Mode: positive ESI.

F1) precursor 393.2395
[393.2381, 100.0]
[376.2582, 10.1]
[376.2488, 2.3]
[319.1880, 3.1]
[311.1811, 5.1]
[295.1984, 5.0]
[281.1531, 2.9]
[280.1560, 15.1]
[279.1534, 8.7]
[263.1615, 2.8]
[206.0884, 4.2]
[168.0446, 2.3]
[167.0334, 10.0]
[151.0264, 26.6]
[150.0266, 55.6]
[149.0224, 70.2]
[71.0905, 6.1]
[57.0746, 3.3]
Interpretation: Composition C21H38KO4+; not identified further. Another ion of the same compound would help confirm this. RT = 138 s

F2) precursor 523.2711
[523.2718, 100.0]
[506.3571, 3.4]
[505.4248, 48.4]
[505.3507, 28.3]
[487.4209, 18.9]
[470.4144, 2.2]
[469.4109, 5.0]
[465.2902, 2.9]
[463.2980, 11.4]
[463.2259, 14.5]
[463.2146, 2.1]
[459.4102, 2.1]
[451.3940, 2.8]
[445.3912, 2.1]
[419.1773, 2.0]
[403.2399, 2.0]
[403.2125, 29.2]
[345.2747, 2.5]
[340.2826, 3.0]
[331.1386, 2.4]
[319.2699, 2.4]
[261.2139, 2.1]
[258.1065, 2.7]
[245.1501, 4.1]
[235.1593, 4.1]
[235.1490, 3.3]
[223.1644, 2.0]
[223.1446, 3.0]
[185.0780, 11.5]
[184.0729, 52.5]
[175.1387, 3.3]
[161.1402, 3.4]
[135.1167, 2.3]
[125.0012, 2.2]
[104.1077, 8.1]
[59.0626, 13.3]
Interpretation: Low-mass fragments fit 161.1402 C6H17N4O+, 104.1077 C5H14NO+. RT = 143 s

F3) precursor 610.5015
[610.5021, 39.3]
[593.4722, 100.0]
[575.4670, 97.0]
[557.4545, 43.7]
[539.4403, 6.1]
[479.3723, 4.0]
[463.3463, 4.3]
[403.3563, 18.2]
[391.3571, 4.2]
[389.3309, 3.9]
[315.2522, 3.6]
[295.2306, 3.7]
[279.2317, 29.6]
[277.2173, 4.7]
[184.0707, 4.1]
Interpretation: Likely formula C36H64O6 ([M+NH4]+, ion C36H68NO6+). RT = 142 s.
Peaks:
  277.2173 C18H29O2+
  279.2317 C18H31O2+
  391.3571 C26H47O2+
  403.3563 C27H47O2+
  479.3723 C29H51O5+
  557.4545 C36H61O4+ loss of 2 H2O + NH3
  575.4670 C36H63O5+ loss of H2O + NH3
  610.5021 C36H68NO6+ (precursor)

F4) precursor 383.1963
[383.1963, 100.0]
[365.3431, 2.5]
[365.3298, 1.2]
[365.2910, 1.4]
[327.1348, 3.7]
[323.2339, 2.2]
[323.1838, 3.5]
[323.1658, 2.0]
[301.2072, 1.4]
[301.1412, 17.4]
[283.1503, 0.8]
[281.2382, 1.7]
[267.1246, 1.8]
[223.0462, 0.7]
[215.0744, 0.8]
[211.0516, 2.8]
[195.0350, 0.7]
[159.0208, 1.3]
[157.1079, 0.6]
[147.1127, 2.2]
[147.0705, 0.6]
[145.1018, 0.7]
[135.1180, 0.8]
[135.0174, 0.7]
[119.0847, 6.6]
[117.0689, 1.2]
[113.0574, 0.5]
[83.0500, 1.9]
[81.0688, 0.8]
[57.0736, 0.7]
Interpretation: Neutral losses: C4H8 to 327.1348. Low-mass fragments fit 119.0847 C9H11+, 117.0689 C9H9+. RT = 140 s

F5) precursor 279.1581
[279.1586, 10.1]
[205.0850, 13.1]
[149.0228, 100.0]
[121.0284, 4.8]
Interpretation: Likely formula C16H22O4 ([M+H]+, ion C16H23O4+). RT = 140 s.
Chance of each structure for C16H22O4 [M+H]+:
  Dibutyl phthalate, CCCCOC(=O)c1ccccc1C(=O)OCCCC (32%)
  Octyl hydrogen phthalate, CCCCCCCCOC(=O)c1ccccc1C(=O)O (12%)
  Butyl isobutyl phthalate, CCCCOC(=O)c1ccccc1C(=O)OCC(C)C (9%)
  Diisobutyl phthalate, CC(C)COC(=O)c1ccccc1C(=O)OCC(C)C (7%)
  other (40%)
Peaks:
  121.0284 C7H5O2+
  149.0228 C8H5O3+
  205.0850 C12H13O3+ loss of C4H10O
  279.1586 C16H23O4+ (precursor)

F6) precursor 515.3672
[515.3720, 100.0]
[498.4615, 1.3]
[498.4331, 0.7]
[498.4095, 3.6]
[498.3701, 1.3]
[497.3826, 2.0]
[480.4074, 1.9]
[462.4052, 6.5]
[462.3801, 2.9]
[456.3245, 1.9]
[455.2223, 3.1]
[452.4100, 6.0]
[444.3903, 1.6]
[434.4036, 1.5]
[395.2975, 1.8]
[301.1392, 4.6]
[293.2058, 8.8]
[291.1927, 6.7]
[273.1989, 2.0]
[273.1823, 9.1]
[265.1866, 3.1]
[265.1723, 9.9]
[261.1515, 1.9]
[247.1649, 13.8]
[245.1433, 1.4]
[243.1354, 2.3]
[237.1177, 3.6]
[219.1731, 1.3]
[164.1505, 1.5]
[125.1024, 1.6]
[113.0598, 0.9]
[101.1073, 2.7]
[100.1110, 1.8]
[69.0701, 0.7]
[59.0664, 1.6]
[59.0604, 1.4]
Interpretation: Low-mass fragments fit 113.0598 C6H9O2+, 101.1073 C5H13N2+, 100.1110 C6H14N+, 69.0701 C5H9+, 59.0604 C2H7N2+. RT = 141 s

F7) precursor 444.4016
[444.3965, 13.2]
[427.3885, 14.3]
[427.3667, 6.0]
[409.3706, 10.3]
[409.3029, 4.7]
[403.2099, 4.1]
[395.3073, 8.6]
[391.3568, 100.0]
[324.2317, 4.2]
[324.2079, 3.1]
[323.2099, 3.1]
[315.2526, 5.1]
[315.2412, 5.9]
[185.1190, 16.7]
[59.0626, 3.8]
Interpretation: Candidate ion formulas, none certain: C26H54NO4+, score 0.39. RT = 143 s

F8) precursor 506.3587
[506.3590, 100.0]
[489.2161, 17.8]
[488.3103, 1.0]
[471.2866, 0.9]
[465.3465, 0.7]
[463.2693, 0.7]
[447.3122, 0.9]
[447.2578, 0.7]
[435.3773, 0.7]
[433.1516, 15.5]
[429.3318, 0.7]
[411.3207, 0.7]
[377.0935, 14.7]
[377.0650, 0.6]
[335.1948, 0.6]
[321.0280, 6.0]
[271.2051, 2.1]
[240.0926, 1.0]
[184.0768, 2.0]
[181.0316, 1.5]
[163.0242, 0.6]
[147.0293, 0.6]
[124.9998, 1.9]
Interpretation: Ion formula probably C26H53NO6P+. RT = 143 s

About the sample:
Study design: Aedes albopictus were reared under short-day (diapause-inducing) or long-day (diapause-averting) photoperiod. Eggs were snap-frozen 11 days after oviposition. The study compares metabolomic and lipidomic profiles of diapausing and non-diapausing eggs.
Run type: standard
Material: pooled human plasma standard
Method: QTOF positive mode
Study: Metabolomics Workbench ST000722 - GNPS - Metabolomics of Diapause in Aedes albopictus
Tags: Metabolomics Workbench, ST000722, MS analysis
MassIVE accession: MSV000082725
